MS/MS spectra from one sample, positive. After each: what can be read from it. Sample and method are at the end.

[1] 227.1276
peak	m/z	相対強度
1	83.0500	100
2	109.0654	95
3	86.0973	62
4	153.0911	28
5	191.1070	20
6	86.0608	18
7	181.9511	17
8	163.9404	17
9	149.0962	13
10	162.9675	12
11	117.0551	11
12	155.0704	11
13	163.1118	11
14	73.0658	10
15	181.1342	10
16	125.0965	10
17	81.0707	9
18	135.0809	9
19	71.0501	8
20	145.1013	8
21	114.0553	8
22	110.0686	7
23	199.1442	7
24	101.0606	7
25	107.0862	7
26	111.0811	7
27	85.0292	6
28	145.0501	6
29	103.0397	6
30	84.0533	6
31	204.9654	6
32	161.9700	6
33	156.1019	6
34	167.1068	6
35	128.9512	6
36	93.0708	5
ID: Precursor loses 2 H2O to 191.1070, CH2O2 + H2O to 163.1118. Fragments with one fitting formula: 117.0551 C5H9O3+, 111.0811 C7H11O+, 109.0654 C7H9O+, 107.0862 C8H11+, 103.0397 C4H7O3+, 101.0606 C5H9O2+, 93.0708 C7H9+, 86.0973 C5H12N+, 85.0292 C4H5O2+, 83.0500 C5H7O+, 81.0707 C6H9+, 73.0658 C4H9O+, 71.0501 C4H7O+. Commonly read as 86.0973 (leucine or isoleucine immonium), though other structures fit. tR 6.3 min.

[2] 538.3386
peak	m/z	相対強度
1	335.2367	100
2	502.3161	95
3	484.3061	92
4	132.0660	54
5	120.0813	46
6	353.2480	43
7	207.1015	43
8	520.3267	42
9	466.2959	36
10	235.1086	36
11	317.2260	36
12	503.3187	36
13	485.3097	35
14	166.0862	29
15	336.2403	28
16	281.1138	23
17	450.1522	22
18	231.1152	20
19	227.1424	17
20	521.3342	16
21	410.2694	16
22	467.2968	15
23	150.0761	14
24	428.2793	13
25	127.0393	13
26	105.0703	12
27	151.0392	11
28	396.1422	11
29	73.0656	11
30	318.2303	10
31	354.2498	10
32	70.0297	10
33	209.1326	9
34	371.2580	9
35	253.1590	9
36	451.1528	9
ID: Likely formula C29H47NO8 ([M+H]+, ion C29H48NO8+). Likely class: Steroids and steroid derivatives. tR 6.0 min.
Peak formulas, by exact mass: 70.0297 C3H4NO+ | 73.0656 C4H9O+ | 105.0703 C8H9+ | 120.0813 C8H10N+ | 127.0393 C6H7O3+ | 132.0660 C5H10NO3+ | 150.0761 C5H12NO4+ | 151.0392 C8H7O3+ | 166.0862 C9H12NO2+ | 207.1015 C12H15O3+ | 209.1326 C16H17+ | 227.1424 C16H19O+ | 253.1590 C18H21O+ | 371.2580 C24H35O3+ | 410.2694 C26H36NO3+ | 428.2793 C26H38NO4+ | 466.2959 C29H40NO4+ loss of H8O4 | 484.3061 C29H42NO5+ loss of 3 H2O | 502.3161 C29H44NO6+ loss of 2 H2O | 520.3267 C29H46NO7+ loss of H2O | 521.3342 C29H47NO7+•

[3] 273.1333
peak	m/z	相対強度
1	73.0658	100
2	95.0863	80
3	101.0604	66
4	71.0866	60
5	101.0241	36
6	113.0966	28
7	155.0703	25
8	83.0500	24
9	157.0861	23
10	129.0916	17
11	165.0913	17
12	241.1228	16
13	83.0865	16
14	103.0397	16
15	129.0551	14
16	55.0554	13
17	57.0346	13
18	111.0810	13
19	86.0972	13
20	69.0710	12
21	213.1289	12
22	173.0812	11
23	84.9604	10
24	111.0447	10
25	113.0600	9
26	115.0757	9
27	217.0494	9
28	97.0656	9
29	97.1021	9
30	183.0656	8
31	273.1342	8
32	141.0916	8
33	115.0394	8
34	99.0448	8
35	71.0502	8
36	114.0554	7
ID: Precursor loses C6H10O5 to 111.0810. Fragments with one fitting formula: 115.0394 C5H7O3+, 114.0554 C5H8NO2+, 111.0810 C7H11O+, 111.0447 C6H7O2+, 103.0397 C4H7O3+, 101.0604 C5H9O2+, 101.0241 C4H5O3+, 99.0448 C5H7O2+, 97.1021 C7H13+, 97.0656 C6H9O+, 95.0863 C7H11+, 86.0972 C5H12N+, 83.0865 C6H11+, 83.0500 C5H7O+, 73.0658 C4H9O+, 71.0866 C5H11+, 71.0502 C4H7O+, 69.0710 C5H9+, 57.0346 C3H5O+. tR 6.3 min.

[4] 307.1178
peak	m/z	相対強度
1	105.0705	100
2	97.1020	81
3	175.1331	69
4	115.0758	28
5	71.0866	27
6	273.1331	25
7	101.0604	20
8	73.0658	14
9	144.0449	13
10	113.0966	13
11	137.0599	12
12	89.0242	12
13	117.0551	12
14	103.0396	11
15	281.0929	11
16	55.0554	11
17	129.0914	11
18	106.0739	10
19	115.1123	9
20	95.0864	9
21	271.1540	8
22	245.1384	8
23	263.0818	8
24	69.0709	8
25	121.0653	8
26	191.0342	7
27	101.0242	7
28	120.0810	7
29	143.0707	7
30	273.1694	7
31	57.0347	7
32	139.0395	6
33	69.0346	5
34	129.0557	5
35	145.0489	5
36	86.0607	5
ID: Ion formula probably C16H19O6+. tR 6.4 min.
Peak formulas, by exact mass: 55.0554 C4H7+ | 57.0347 C3H5O+ | 69.0346 C4H5O+ | 69.0709 C5H9+ | 71.0866 C5H11+ | 73.0658 C4H9O+ | 89.0242 C3H5O3+ | 95.0864 C7H11+ | 97.1020 C7H13+ | 101.0242 C4H5O3+ | 101.0604 C5H9O2+ | 103.0396 C4H7O3+ | 105.0705 C8H9+ | 113.0966 C7H13O+ | 115.0758 C6H11O2+ | 117.0551 C5H9O3+ | 121.0653 C8H9O+ | 129.0557 C6H9O3+ | 129.0914 C7H13O2+ | 137.0599 C8H9O2+ | 139.0395 C7H7O3+ | 143.0707 C7H11O3+ | 191.0342 C10H7O4+

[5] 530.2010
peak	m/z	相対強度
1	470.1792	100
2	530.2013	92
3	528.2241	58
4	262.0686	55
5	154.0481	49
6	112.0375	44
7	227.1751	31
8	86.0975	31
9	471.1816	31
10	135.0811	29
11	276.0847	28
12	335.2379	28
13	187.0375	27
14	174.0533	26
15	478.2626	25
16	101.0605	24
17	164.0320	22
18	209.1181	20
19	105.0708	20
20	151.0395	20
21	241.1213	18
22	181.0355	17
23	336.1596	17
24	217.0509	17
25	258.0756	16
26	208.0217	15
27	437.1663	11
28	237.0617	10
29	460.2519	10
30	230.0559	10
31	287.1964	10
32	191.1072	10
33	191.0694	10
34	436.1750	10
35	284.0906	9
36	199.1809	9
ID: Fragments with one fitting formula: 135.0811 C9H11O+, 105.0708 C8H9+, 101.0605 C5H9O2+, 86.0975 C5H12N+. Commonly read as 86.0975 (leucine or isoleucine immonium), though other structures fit. tR 6.0 min.

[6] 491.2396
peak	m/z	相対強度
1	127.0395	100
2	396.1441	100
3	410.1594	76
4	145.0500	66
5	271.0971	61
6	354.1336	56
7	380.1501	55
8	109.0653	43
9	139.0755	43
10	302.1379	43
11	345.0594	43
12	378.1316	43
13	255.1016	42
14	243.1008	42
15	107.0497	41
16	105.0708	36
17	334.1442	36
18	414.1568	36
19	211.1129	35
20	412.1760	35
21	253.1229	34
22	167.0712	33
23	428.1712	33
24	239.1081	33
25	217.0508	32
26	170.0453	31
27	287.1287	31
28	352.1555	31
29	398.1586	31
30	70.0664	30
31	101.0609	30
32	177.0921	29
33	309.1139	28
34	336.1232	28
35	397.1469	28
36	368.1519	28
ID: Ion formula probably C26H31N6O4+. The call may need more than this one scan. tR 5.9 min.
Peak formulas, by exact mass: 101.0609 C5H9O2+ | 105.0708 C8H9+ | 107.0497 C7H7O+ | 109.0653 C7H9O+ | 127.0395 C6H7O3+ | 139.0755 C8H11O2+ | 145.0500 C6H9O4+ | 167.0712 C9H11O3+ | 170.0453 C7H8NO4+ | 177.0921 C11H13O2+ | 211.1129 C15H15O+ | 239.1081 C16H15O2+ | 253.1229 C17H17O2+ | 255.1016 C16H15O3+ | 309.1139 C19H17O4+ | 334.1442 C21H20NO3+ | 336.1232 C20H18NO4+ | 352.1555 C21H22NO4+ | 354.1336 C18H18N4O4+• | 368.1519 C24H20N2O2+• | 378.1316 C20H18N4O4+• | 380.1501 C23H18N5O+ | 412.1760 C24H22N5O2+ loss of C2H9NO2 | 414.1568 C23H20N5O3+ loss of C3H11NO | 428.1712 C24H22N5O3+ loss of C2H9NO

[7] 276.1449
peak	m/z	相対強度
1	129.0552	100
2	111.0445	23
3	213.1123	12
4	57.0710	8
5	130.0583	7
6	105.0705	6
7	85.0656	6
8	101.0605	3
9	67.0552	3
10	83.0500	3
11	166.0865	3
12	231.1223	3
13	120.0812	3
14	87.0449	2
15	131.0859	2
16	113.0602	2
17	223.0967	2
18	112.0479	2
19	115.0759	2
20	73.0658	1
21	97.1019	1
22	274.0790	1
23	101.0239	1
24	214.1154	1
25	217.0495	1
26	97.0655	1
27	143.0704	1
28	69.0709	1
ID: Ranked ion formulas (unconfirmed): C12H22NO6+ (92% of fragment height). Under C12H22NO6+: main product ions: 213.1123 C11H17O4+, 129.0552 C6H9O3+, 111.0445 C6H7O2+, 105.0705 C8H9+, 85.0656 C5H9O+, 57.0710 C4H9+. tR 6.1 min.

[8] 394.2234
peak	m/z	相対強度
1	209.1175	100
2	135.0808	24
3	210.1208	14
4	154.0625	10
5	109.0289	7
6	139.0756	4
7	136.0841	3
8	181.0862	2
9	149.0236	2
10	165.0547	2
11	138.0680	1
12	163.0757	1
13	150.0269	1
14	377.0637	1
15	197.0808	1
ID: Likely Bisphenol A bis(2,3-dihydroxypropyl) ether, CC(C)(c1ccc(OCC(O)CO)cc1)c1ccc(OCC(O)CO)cc1 (C21H28O6, [M+NH4]+). tR 6.0 min.
Peak formulas, by exact mass: 109.0289 C6H5O2+ | 135.0808 C9H11O+ | 139.0756 C8H11O2+ | 209.1175 C12H17O3+ (piece *C(C)(C)c1ccc(OCC(O)CO)cc1)
Structure candidates for C21H28O6 [M+NH4]+, most likely first: Bisphenol A bis(2,3-dihydroxypropyl) ether, CC(C)(c1ccc(OCC(O)CO)cc1)c1ccc(OCC(O)CO)cc1 (89%) | not listed (11%)

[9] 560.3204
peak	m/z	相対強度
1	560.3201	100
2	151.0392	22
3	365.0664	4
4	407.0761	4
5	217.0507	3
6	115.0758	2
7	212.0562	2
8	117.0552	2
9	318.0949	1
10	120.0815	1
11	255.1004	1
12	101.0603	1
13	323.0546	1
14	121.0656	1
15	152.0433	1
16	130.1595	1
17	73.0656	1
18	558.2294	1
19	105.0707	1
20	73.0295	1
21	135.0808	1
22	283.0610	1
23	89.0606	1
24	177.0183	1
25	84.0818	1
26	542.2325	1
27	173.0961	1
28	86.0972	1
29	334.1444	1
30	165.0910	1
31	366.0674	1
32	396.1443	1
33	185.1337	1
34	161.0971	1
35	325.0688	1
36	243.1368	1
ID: Likely formula C29H47NO8 ([M+Na]+, ion C29H47NNaO8+). Another ion of the same compound would help confirm this. tR 6.0 min.
Peak formulas, by exact mass: 73.0295 C3H5O2+ | 73.0656 C4H9O+ | 84.0818 C5H10N+ | 86.0972 C5H12N+ | 101.0603 C5H9O2+ | 105.0707 C8H9+ | 115.0758 C6H11O2+ | 117.0552 C5H9O3+ | 120.0815 C8H10N+ | 121.0656 C8H9O+ | 130.1595 C8H20N+ | 135.0808 C9H11O+ | 151.0392 C8H7O3+ | 165.0910 C10H13O2+ | 173.0961 C12H13O+ | 177.0183 C9H5O4+ | 212.0562 C9H10NO5+ | 217.0507 C12H9O4+ | 255.1004 C14H16NaO3+ | 283.0610 C16H11O5+ | 318.0949 C14H17NNaO6+ | 560.3201 C29H47NNaO8+ (precursor)

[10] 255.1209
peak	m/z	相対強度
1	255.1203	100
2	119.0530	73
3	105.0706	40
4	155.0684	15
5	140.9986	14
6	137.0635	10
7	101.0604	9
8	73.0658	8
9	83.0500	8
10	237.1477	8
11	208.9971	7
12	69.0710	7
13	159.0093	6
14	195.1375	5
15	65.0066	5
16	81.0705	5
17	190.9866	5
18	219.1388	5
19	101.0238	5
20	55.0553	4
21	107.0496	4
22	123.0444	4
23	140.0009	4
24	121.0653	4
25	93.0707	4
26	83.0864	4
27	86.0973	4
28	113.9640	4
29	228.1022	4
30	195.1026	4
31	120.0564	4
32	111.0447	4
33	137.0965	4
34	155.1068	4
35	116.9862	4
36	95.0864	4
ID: Fragments with one fitting formula: 105.0706 C8H9+, 101.0604 C5H9O2+, 101.0238 C4H5O3+, 95.0864 C7H11+, 93.0707 C7H9+, 86.0973 C5H12N+, 83.0864 C6H11+, 83.0500 C5H7O+, 81.0705 C6H9+, 73.0658 C4H9O+, 69.0710 C5H9+, 55.0553 C4H7+. tR 6.2 min.

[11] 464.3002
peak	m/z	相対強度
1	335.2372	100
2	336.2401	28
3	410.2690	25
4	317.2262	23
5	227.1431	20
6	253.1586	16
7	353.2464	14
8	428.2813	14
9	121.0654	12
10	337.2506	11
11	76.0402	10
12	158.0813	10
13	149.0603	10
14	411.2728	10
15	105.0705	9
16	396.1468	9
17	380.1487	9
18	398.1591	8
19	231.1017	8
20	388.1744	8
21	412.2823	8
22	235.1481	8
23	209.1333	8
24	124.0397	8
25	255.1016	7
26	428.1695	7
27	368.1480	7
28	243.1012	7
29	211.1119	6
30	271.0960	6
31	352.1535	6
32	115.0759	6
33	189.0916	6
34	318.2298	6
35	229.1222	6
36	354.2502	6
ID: [M+H]+ of C26H41NO6; best candidate, uncertain: 7-oxo-glycodeoxycholate, CC(CCC(=O)NCC(=O)O)C1CCC2C3C(=O)CC4CC(O)CCC4(C)C3CC(O)C12C. tR 6.3 min.
Peak formulas, by exact mass: 76.0402 C2H6NO2+ | 105.0705 C8H9+ | 115.0759 C6H11O2+ | 121.0654 C8H9O+ | 124.0397 C6H6NO2+ | 149.0603 C9H9O2+ | 158.0813 C7H12NO3+ | 189.0916 C12H13O2+ | 209.1333 C16H17+ | 211.1119 C15H15O+ | 227.1431 C16H19O+ | 229.1222 C15H17O2+ | 231.1017 C14H15O3+ | 235.1481 C18H19+ | 243.1012 C15H15O3+ | 253.1586 C18H21O+ | 255.1016 C16H15O3+ | 317.2262 C24H29+ | 335.2372 C24H31O+ | 410.2690 C26H36NO3+ loss of 3 H2O | 428.2813 C26H38NO4+ loss of 2 H2O
Structure candidates for C26H41NO6 [M+H]+, most likely first: 7-oxo-glycodeoxycholate, CC(CCC(=O)NCC(=O)O)C1CCC2C3C(=O)CC4CC(O)CCC4(C)C3CC(O)C12C (50%) | not listed (50%)

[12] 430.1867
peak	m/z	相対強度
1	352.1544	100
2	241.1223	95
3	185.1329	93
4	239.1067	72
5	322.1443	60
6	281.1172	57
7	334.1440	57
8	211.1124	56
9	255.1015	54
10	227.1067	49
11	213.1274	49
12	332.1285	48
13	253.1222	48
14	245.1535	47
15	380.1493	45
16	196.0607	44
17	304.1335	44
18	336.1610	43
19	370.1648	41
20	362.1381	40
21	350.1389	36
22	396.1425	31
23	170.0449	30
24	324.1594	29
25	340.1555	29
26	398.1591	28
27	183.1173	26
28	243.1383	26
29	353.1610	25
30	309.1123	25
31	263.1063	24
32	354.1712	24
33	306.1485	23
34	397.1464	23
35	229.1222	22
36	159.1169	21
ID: Probably not a sample metabolite as such: calcium adduct ion, CaC17H32N3O7+. tR 6.4 min.

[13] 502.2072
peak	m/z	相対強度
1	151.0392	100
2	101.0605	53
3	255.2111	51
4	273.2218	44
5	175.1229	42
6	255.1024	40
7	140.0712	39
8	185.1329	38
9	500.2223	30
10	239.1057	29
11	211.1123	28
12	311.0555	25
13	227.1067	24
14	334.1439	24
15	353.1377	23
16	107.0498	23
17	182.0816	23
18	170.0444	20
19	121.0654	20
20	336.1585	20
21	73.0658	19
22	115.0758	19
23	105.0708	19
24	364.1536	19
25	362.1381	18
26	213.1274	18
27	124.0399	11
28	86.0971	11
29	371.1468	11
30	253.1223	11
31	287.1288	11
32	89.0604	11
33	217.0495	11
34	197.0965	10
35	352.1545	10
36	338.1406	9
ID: Likely formula C26H31NO9 ([M+H]+, ion C26H32NO9+). tR 6.3 min.
Peak formulas, by exact mass: 73.0658 C4H9O+ | 86.0971 C5H12N+ | 89.0604 C4H9O2+ | 101.0605 C5H9O2+ | 105.0708 C8H9+ | 107.0498 C7H7O+ | 115.0758 C6H11O2+ | 121.0654 C8H9O+ | 124.0399 C6H6NO2+ | 140.0712 C7H10NO2+ | 151.0392 C8H7O3+ | 170.0444 C7H8NO4+ | 182.0816 C9H12NO3+ | 185.1329 C14H17+ | 197.0965 C14H13O+ | 211.1123 C15H15O+ | 213.1274 C15H17O+ | 217.0495 C12H9O4+ | 227.1067 C15H15O2+ | 253.1223 C17H17O2+ | 255.1024 C16H15O3+ | 255.2111 C19H27+ | 287.1288 C17H19O4+ | 311.0555 C17H11O6+ | 334.1439 C21H20NO3+ | 338.1406 C20H20NO4+ | 352.1545 C21H22NO4+ | 353.1377 C21H21O5+ | 362.1381 C19H22O7+•

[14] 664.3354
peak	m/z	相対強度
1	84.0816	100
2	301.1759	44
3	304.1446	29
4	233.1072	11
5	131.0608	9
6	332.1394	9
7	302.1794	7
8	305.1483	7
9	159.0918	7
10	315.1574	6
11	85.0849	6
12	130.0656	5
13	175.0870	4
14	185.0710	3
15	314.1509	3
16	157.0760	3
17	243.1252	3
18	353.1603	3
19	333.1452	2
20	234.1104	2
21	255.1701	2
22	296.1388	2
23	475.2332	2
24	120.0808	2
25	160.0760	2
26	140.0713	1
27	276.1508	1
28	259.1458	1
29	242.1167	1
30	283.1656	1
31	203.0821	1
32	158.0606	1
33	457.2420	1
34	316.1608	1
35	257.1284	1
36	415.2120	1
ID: Fragments with one fitting formula: 159.0918 C10H11N2+, 131.0608 C8H7N2+, 84.0816 C5H10N+. Commonly read as 84.0816 (lysine or pipecolate immonium), though other structures fit. tR 6.1 min.

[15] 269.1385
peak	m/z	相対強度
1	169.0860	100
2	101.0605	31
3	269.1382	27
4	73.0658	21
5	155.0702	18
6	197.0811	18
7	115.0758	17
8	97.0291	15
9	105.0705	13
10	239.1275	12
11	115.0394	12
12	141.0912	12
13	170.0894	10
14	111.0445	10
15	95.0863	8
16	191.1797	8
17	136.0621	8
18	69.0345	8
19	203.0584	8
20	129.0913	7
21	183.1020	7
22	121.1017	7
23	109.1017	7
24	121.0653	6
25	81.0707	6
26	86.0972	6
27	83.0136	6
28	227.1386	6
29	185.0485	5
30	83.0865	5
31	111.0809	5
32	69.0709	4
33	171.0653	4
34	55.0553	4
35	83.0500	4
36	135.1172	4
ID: Likely formula C14H20O5 ([M+H]+, ion C14H21O5+). A better scan would help confirm this. tR 6.1 min.
Peak formulas, by exact mass: 55.0553 C4H7+ | 69.0345 C4H5O+ | 69.0709 C5H9+ | 73.0658 C4H9O+ | 81.0707 C6H9+ | 83.0136 C4H3O2+ | 83.0500 C5H7O+ | 83.0865 C6H11+ | 95.0863 C7H11+ | 97.0291 C5H5O2+ | 101.0605 C5H9O2+ | 105.0705 C8H9+ | 109.1017 C8H13+ | 111.0445 C6H7O2+ | 111.0809 C7H11O+ | 115.0394 C5H7O3+ | 115.0758 C6H11O2+ | 121.0653 C8H9O+ | 121.1017 C9H13+ | 129.0913 C7H13O2+ | 135.1172 C10H15+ | 141.0912 C8H13O2+ | 155.0702 C8H11O3+ | 169.0860 C9H13O3+ | 171.0653 C8H11O4+ loss of C6H10O | 183.1020 C10H15O3+ loss of C4H6O2 | 197.0811 C10H13O4+ loss of C4H8O | 239.1275 C13H19O4+ loss of CH2O | 269.1382 C14H21O5+ (precursor)

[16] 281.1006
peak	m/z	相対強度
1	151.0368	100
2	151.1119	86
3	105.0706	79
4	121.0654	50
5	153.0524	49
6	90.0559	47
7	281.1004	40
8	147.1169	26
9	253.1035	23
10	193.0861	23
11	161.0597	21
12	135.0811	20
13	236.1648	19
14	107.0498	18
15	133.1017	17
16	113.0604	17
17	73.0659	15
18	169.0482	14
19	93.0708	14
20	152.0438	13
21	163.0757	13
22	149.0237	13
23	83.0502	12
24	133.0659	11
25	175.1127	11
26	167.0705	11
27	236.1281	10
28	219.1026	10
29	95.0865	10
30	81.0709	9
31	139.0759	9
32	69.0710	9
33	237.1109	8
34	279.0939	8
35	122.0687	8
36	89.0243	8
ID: Ion formula probably C14H17O6+. A better scan would help confirm this. tR 6.2 min.
Peak formulas, by exact mass: 69.0710 C5H9+ | 73.0659 C4H9O+ | 81.0709 C6H9+ | 83.0502 C5H7O+ | 89.0243 C3H5O3+ | 93.0708 C7H9+ | 95.0865 C7H11+ | 105.0706 C8H9+ | 107.0498 C7H7O+ | 113.0604 C6H9O2+ | 121.0654 C8H9O+ | 133.0659 C9H9O+ | 133.1017 C10H13+ | 135.0811 C9H11O+ | 139.0759 C8H11O2+ | 147.1169 C11H15+ | 149.0237 C8H5O3+ | 151.1119 C10H15O+ | 161.0597 C10H9O2+ | 163.0757 C10H11O2+ | 167.0705 C9H11O3+ | 175.1127 C12H15O+ | 193.0861 C11H13O3+ loss of C3H4O3 | 219.1026 C13H15O3+ loss of CH2O3

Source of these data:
Organism or sample type: Fusarium fujikuroi
Mass spectrometer: Q Exactive
Sample: material: culture extract; treatment: unconditioned medium control; medium: low-nitrogen ICI medium (6 mM NH4NO3)
Title: Fusarium
Tags: Co-Culture 10% ICI 100% ICI
